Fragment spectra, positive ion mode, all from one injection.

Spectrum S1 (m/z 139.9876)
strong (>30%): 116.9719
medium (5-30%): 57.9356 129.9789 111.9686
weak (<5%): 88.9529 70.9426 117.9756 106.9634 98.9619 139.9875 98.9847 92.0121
Likely inorganic or metal-containing ion. Confidence 0.80. Retention time: 36.9 min.

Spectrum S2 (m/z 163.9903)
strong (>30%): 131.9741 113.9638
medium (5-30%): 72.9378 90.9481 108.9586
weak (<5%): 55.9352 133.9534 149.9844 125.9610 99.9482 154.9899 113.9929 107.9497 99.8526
Likely inorganic or metal-containing ion. Confidence 0.80. Retention time: 36.7 min.

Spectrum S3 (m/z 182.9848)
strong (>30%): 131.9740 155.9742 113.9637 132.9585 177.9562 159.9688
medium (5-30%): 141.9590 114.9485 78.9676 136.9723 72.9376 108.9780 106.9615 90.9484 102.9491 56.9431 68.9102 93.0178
Likely inorganic or metal-containing ion. Confidence 0.80. Retention time: 36.9 min.

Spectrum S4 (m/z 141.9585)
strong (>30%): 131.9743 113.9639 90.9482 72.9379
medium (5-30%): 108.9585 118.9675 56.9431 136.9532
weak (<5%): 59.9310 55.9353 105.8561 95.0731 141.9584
Likely inorganic or metal-containing ion. Confidence 0.80. Retention time: 37.6 min.

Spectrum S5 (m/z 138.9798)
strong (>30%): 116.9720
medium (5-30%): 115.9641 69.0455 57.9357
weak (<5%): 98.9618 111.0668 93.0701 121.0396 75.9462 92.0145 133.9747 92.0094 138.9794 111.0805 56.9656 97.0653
Likely inorganic or metal-containing ion. Confidence 0.80. Retention time: 37.1 min.

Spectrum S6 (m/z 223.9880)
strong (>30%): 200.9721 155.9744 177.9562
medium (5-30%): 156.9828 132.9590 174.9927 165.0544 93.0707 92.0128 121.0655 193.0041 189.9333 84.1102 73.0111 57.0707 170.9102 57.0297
Likely inorganic or metal-containing ion. Confidence 0.80. Retention time: 39.5 min.

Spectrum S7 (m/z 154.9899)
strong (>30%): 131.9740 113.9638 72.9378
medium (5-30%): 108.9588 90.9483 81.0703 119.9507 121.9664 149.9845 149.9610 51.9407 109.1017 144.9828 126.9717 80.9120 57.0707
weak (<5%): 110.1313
Likely inorganic or metal-containing ion. Confidence 0.80. Retention time: 37.6 min.

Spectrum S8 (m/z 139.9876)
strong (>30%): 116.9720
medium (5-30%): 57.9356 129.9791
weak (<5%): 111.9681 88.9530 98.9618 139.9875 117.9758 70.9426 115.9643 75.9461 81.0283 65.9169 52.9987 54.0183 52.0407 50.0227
Likely inorganic or metal-containing ion. This scan alone may not settle the call. Confidence 0.78. Retention time: 38.1 min.

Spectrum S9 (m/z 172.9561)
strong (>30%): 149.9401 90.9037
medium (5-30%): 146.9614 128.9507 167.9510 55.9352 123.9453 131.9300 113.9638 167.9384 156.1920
Likely inorganic or metal-containing ion. Confidence 0.80. Retention time: 36.3 min.

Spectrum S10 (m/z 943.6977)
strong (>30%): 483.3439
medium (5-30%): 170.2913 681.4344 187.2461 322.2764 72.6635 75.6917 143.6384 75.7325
Composition C58H96NaO8+; not identified further. This ion alone may not settle the call. Retention time: 40.2 min.

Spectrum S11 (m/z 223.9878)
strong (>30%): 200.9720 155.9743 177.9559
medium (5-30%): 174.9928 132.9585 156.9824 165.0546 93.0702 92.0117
Likely inorganic or metal-containing ion. Confidence 0.80. Retention time: 41.4 min.

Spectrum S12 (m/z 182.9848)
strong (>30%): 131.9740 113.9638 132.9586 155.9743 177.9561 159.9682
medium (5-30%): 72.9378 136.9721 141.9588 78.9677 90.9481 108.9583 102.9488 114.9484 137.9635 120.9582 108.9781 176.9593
Likely inorganic or metal-containing ion. Confidence 0.80. Retention time: 36.1 min.

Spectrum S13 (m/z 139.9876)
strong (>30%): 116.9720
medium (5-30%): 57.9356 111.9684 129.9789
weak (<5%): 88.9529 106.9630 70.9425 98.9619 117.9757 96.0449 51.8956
Likely inorganic or metal-containing ion. Confidence 0.80. Retention time: 35.9 min.

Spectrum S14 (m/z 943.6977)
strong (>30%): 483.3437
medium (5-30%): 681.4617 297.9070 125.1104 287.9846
Composition C58H96NaO8+; not identified further. This ion alone may not settle the call. Retention time: 40.6 min.

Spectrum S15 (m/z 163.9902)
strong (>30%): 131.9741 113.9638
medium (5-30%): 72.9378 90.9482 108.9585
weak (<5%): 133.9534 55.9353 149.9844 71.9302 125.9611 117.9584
Likely inorganic or metal-containing ion. Confidence 0.80. Retention time: 35.8 min.

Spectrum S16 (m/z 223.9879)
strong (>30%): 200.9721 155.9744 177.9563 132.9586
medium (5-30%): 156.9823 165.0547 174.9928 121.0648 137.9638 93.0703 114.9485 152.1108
Likely inorganic or metal-containing ion. Confidence 0.80. Retention time: 36.1 min.

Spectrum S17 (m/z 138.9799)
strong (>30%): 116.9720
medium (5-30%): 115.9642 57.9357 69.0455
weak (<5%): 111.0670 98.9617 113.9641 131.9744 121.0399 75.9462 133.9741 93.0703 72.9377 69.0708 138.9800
Likely inorganic or metal-containing ion. Confidence 0.80. Retention time: 36.3 min.

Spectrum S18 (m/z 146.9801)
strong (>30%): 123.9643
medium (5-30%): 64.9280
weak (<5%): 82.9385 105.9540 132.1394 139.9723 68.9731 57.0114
Reads as magnesium adduct ion (MgC2H4N2O2Cl+). Confidence 0.69. Retention time: 40.0 min.

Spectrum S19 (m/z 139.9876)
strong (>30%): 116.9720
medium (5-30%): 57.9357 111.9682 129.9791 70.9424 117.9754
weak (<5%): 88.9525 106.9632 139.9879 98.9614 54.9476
Likely inorganic or metal-containing ion. Confidence 0.80. Retention time: 36.3 min.

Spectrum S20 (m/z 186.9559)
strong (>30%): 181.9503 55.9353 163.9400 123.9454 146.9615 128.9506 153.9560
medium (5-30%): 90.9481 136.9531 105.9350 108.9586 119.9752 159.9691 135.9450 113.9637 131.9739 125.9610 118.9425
Likely inorganic or metal-containing ion. Confidence 0.80. Retention time: 35.9 min.

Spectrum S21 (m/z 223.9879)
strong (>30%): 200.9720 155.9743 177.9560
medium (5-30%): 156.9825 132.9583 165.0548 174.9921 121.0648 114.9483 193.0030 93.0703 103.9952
Likely inorganic or metal-containing ion. Confidence 0.80. Retention time: 37.3 min.

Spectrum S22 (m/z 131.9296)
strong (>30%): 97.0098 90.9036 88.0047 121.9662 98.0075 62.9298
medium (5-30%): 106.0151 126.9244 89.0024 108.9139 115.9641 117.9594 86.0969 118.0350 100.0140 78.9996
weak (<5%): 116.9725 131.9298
Reads as iron adduct ion (FeC2H3NCl+). Confidence 0.97. Retention time: 36.2 min.

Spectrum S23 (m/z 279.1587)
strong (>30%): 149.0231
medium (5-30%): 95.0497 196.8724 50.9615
Likely formula C16H22O4 ([M+H]+, ion C16H23O4+). Confidence 0.86. Retention time: 36.5 min.
Chance of each structure for C16H22O4 [M+H]+: Dibutyl phthalate, CCCCOC(=O)c1ccccc1C(=O)OCCCC 18%; Diisobutyl phthalate, CC(C)COC(=O)c1ccccc1C(=O)OCC(C)C 4%; Octyl hydrogen phthalate, CCCCCCCCOC(=O)c1ccccc1C(=O)O 3%; none of these 75%
Peak assignments: 95.0497: C6H7O+; 149.0231: C8H5O3+

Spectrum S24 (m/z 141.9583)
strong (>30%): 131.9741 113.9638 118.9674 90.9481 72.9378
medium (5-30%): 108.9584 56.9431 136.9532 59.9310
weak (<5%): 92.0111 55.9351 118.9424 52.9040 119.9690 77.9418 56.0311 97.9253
Likely inorganic or metal-containing ion. Confidence 0.80. Retention time: 38.9 min.

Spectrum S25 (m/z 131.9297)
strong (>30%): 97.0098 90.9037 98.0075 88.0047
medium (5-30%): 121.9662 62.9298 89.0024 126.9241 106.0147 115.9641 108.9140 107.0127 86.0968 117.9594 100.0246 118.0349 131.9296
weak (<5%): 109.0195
Reads as iron adduct ion (FeC2H3NCl+). Confidence 0.97. Retention time: 35.8 min.

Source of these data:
Mass spectrometer: Q Exactive
Method: iterative inclusion list acquisition
Run type: pooled QC
Data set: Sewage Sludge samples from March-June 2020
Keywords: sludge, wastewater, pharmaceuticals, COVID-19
